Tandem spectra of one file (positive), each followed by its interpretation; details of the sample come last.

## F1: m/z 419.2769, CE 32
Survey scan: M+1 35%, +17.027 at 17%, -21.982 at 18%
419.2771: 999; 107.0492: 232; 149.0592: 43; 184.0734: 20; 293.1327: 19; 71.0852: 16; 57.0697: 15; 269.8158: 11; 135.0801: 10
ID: Tentative composition C23H40NaO5+. This ion alone may not settle the call. Confidence 0.75. It comes off at 15.4 min.
Fragment ions: 57.0697 C4H9+ | 71.0852 C5H11+ | 107.0492 C7H7O+ | 135.0801 C9H11O+ | 149.0592 C9H9O2+ | 419.2771 precursor

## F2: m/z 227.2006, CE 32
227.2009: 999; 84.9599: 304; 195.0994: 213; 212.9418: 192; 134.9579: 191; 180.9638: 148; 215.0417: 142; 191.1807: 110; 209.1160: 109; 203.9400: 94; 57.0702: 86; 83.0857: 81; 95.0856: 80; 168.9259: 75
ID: Tentative composition C14H27O2+. Possibly formed in the source. The spectrum may be mixed. It comes off at 15.3 min.

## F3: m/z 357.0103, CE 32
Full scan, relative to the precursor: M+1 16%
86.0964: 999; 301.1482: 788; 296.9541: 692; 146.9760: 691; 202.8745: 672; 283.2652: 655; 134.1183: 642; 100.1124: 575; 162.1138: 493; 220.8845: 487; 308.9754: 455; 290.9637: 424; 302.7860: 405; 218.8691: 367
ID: Likely inorganic or metal-containing ion. This scan alone may not settle the call. Confidence 0.78. It comes off at 15.4 min.

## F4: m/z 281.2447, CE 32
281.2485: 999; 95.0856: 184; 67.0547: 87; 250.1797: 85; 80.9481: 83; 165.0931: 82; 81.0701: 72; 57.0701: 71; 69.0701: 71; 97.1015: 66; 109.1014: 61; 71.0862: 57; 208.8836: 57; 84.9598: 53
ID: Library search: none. No formula scored well. Low-mass fragments fit 81.0701 C6H9+, 71.0862 C5H11+, 69.0701 C5H9+, 67.0547 C5H7+, 57.0701 C4H9+. The spectrum may be mixed. It comes off at 15.4 min.

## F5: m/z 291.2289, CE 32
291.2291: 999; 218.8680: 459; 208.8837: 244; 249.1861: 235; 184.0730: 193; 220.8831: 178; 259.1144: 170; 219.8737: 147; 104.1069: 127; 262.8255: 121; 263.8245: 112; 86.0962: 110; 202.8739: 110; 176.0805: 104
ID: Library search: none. No formula scored well. Low-mass fragments fit 104.1069 C5H14NO+, 86.0962 C5H12N+. The spectrum may be mixed. It comes off at 15.4 min.

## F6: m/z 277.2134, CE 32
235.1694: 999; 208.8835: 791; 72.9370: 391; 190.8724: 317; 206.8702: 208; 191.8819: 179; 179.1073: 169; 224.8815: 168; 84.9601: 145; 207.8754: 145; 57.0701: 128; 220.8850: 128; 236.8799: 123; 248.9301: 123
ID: Tentative composition C18H29O2+. Some main peaks are unassigned, so the spectrum may be mixed. The spectrum may be mixed. It comes off at 15.4 min.

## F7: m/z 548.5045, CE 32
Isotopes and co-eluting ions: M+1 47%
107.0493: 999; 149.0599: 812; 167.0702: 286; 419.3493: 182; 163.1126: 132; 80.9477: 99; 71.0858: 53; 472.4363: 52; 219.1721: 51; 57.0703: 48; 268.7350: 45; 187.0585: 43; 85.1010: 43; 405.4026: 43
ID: [M+NH4]+ of C35H62O3; probably Irganox 1076, CCCCCCCCCCCCCCCCCCOC(=O)CCc1cc(C(C)(C)C)c(O)c(C(C)(C)C)c1 or a near isomer. Likely class: Fatty Acyls. Confidence 0.82. It comes off at 15.4 min.
Candidates for C35H62O3 [M+NH4]+, with the chance of each: Irganox 1076, CCCCCCCCCCCCCCCCCCOC(=O)CCc1cc(C(C)(C)C)c(O)c(C(C)(C)C)c1: 0.82 | other: 0.18
Fragment ions: 57.0703 C4H9+ | 71.0858 C5H11+ | 85.1010 C6H13+ | 107.0493 C7H7O+ | 149.0599 C9H9O2+ | 163.1126 C11H15O+ | 167.0702 C9H11O3+

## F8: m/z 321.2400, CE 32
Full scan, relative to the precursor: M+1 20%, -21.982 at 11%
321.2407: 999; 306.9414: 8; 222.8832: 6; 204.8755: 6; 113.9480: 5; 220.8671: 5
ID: Composition C18H34NaO3+; not identified further. This ion alone may not settle the call. It comes off at 15.4 min.

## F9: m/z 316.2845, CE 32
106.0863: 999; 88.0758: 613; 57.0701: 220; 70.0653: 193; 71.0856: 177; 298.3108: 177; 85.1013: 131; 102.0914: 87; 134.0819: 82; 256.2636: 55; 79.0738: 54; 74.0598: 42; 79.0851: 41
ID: C18H38NO3+; most likely C18H37NO3 as [M+H]+. No structure assigned. Confidence 0.70. The spectrum may be mixed. It comes off at 15.4 min.
Candidates for C18H37NO3 [M+H]+, with the chance of each: N,N-bis(2-hydroxyethyl)tetradecanamide, CCCCCCCCCCCCCC(=O)N(CCO)CCO: 0.25 | other: 0.75
Fragment ions: 57.0701 C4H9+ | 70.0653 C4H8N+ | 71.0856 C5H11+ | 74.0598 C3H8NO+ | 85.1013 C6H13+ | 88.0758 C4H10NO+ | 102.0914 C5H12NO+ | 106.0863 C4H12NO2+ | 134.0819 C5H12NO3+ | 256.2636 C16H34NO+ (C2H4O2 lost)

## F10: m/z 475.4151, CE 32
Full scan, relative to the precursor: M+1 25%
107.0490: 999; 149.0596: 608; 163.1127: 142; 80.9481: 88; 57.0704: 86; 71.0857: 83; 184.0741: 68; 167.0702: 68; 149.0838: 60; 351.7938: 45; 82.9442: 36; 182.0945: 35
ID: [M+H]+ of C31H54O3; probably octadecyl 3-(3-tert-butyl-4-hydroxyphenyl)propanoate, CCCCCCCCCCCCCCCCCCOC(=O)CCc1ccc(O)c(C(C)(C)C)c1 or a near isomer. Likely class: Fatty Acyls. Confidence 0.70. It comes off at 15.4 min.
Candidates for C31H54O3 [M+H]+, with the chance of each: octadecyl 3-(3-tert-butyl-4-hydroxyphenyl)propanoate, CCCCCCCCCCCCCCCCCCOC(=O)CCc1ccc(O)c(C(C)(C)C)c1: 0.70 | tetradecyl 3-(3,5-ditert-butyl-4-hydroxyphenyl)propanoate, CCCCCCCCCCCCCCOC(=O)CCc1cc(C(C)(C)C)c(O)c(C(C)(C)C)c1: 0.04 | other: 0.26
Fragment ions: 57.0704 C4H9+ | 71.0857 C5H11+ | 107.0490 C7H7O+ | 149.0596 C9H9O2+ | 163.1127 C11H15O+ | 167.0702 C9H11O3+

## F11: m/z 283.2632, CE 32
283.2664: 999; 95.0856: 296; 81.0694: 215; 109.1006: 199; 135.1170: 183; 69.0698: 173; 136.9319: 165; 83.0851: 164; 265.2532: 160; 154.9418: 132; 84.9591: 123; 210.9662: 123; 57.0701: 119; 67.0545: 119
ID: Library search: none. No formula scored well. Neutral losses: H2O to 265.2532. Low-mass fragments fit 95.0856 C7H11+, 83.0851 C6H11+, 81.0694 C6H9+, 69.0698 C5H9+, 67.0545 C5H7+, 57.0701 C4H9+. The spectrum may be mixed. It comes off at 15.4 min.

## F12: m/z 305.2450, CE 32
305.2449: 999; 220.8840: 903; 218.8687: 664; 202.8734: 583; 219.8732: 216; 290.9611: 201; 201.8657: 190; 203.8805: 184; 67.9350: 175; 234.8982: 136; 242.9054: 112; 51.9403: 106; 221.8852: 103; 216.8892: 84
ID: Composition C18H34NaO2+; not identified further. This ion alone may not settle the call. Some main peaks are unassigned, so the spectrum may be mixed. The spectrum may be mixed. It comes off at 15.3 min.

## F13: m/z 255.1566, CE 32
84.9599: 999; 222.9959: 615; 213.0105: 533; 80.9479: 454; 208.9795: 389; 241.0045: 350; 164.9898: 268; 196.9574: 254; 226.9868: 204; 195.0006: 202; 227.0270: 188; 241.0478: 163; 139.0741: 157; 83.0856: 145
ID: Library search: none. No formula scored well. Low-mass fragments fit 83.0856 C6H11+. The spectrum may be mixed. It comes off at 15.4 min.

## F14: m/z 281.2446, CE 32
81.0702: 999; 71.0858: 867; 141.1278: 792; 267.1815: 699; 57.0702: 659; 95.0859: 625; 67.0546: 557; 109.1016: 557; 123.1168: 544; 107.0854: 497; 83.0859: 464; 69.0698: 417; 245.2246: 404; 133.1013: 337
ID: The ion at 141.1278 would be the monomer if this is a proton-bound dimer. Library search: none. No formula scored well. Neutral losses: 2 H2O to 245.2246. Low-mass fragments fit 81.0702 C6H9+, 71.0858 C5H11+, 69.0698 C5H9+, 67.0546 C5H7+, 57.0702 C4H9+. The spectrum may be mixed. It comes off at 15.4 min.

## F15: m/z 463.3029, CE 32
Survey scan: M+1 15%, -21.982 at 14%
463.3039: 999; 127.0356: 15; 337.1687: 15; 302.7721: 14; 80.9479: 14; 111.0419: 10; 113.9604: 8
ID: Tentative composition C25H44NaO6+. This scan alone may not settle the call. It comes off at 15.4 min.

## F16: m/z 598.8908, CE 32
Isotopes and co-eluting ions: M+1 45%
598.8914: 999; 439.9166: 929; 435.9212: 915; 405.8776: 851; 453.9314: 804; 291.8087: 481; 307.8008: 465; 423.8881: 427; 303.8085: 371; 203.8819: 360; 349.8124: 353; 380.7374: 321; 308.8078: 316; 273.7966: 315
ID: Likely inorganic or metal-containing ion. Confidence 0.80. It comes off at 15.4 min.

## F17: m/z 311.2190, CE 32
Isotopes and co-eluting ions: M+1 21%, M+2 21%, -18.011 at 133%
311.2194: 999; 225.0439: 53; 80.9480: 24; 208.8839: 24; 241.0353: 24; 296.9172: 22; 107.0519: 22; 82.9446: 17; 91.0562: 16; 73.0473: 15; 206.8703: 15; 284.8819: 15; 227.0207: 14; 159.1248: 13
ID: Probably not a sample metabolite as such: magnesium adduct ion, MgC18H32ONa+. Confidence 0.97. It comes off at 15.4 min.

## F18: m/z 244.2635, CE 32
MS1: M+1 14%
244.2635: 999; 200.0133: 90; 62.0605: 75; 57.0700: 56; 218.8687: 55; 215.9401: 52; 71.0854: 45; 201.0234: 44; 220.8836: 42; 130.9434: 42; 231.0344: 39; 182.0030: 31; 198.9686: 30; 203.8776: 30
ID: C15H34NO+; most likely C15H33NO as [M+H]+. No structure assigned. It comes off at 15.4 min.

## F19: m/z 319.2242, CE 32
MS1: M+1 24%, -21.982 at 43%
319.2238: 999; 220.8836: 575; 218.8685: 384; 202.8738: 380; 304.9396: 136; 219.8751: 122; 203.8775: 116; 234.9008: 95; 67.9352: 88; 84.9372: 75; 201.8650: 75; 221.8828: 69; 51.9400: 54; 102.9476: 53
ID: Tentative composition C18H32NaO3+. This ion alone may not settle the call. Some main peaks are unassigned, so the spectrum may be mixed. It comes off at 15.4 min.

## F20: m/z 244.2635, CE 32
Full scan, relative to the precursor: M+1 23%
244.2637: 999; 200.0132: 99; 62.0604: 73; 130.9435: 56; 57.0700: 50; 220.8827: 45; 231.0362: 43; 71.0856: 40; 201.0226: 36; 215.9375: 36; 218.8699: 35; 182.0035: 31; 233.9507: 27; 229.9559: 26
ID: C15H34NO+; most likely C15H33NO as [M+H]+. No structure assigned. It comes off at 15.3 min.

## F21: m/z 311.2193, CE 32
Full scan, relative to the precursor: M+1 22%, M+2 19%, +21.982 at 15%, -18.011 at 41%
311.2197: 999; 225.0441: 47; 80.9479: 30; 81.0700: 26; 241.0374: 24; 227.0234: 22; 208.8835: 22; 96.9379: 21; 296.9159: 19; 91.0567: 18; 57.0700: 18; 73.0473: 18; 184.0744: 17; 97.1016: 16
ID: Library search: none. No formula scored well. Low-mass fragments fit 97.1016 C7H13+, 81.0700 C6H9+, 57.0700 C4H9+. It comes off at 15.3 min.

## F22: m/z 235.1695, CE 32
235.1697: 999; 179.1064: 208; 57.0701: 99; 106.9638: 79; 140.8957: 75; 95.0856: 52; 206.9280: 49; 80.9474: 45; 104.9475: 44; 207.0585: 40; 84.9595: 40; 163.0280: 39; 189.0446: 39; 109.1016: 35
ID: Composition C15H23O2+; not identified further. The spectrum may be mixed. It comes off at 15.4 min.

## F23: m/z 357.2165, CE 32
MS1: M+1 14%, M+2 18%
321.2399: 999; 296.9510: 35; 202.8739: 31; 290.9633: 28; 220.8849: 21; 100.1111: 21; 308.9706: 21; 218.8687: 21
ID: Tentative composition C18H35ClNaO3+. Confidence 0.82. It comes off at 15.5 min.
Candidates for C18H35ClO3 [M+Na]+, with the chance of each: CCCCCCC(O)C(Cl)CCCCCCCCCC(=O)O: 0.06 | CCCCCCC(Cl)C(O)CCCCCCCCCC(=O)O: 0.03 | 9-Chloro-10-hydroxyoctadecanoic acid, CCCCCCCCC(O)C(Cl)CCCCCCCC(=O)O: 0.03 | other: 0.88
Fragment ions: 321.2399 C18H34NaO3+ (HCl lost)

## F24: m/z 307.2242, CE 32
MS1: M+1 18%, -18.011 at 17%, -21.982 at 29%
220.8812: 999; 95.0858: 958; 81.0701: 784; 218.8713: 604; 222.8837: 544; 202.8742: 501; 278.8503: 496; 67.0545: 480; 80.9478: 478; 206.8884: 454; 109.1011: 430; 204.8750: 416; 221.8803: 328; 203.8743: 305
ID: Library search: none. No formula scored well. Low-mass fragments fit 109.1011 C8H13+, 95.0858 C7H11+, 81.0701 C6H9+, 67.0545 C5H7+. It comes off at 15.5 min.

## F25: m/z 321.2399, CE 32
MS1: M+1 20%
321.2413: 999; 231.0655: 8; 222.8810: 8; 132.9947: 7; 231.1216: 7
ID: Tentative composition C18H34NaO3+. This scan alone may not settle the call. It comes off at 15.4 min.

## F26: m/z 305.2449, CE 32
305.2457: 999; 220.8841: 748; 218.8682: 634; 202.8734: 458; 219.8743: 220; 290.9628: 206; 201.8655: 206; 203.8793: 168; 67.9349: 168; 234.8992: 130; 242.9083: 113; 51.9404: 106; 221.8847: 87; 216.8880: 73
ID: Composition C18H34NaO2+; not identified further. This ion alone may not settle the call. Some main peaks are unassigned, so the spectrum may be mixed. The spectrum may be mixed. It comes off at 15.5 min.

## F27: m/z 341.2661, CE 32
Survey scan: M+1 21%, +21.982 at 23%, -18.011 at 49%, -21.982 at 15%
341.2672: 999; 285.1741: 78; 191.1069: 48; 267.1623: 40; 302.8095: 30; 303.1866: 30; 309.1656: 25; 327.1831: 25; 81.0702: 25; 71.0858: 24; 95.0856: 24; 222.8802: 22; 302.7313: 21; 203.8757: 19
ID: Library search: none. No formula scored well. Low-mass fragments fit 95.0856 C7H11+, 81.0702 C6H9+, 71.0858 C5H11+. It comes off at 15.4 min.

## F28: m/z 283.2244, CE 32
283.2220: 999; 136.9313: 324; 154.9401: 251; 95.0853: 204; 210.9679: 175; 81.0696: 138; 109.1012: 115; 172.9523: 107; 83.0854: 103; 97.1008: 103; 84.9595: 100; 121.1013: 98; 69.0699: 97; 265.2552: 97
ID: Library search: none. No formula scored well. Low-mass fragments fit 83.0854 C6H11+, 81.0696 C6H9+, 69.0699 C5H9+. The spectrum may be mixed. It comes off at 15.3 min.

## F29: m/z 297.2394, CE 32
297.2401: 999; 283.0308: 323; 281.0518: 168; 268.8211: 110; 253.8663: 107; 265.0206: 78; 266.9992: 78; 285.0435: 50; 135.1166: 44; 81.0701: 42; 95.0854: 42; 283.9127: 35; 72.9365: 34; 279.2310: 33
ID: Likely siloxane background ion. This scan alone may not settle the call. Confidence 0.93. The spectrum may be mixed. It comes off at 15.4 min.

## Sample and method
MS platform: Thermo Q Exactive HF-X Orbitrap
Preparation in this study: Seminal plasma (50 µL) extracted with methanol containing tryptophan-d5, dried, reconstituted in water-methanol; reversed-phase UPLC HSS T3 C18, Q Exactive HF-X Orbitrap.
Run type: pooled QC
Run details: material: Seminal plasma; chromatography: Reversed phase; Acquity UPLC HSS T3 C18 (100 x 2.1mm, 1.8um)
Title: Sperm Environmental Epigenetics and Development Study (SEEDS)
